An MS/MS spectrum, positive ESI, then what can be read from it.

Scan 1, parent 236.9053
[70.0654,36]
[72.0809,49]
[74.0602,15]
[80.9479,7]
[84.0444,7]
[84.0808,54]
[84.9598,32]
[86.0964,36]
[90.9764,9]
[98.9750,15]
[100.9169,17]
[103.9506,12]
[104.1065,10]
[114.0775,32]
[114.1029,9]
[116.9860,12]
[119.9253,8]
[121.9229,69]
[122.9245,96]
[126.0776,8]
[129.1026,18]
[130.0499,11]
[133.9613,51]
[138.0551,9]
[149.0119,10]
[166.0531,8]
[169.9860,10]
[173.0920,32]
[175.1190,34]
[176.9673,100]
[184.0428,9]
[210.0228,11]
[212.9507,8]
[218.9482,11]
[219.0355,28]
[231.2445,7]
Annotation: Formula: undetermined. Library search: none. tR 0.2 min.

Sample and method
Source: Rattus norvegicus
Instrument: maXis
This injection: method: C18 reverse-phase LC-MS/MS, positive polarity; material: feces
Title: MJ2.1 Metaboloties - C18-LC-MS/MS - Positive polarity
Tags: MJ2.1 metabolites
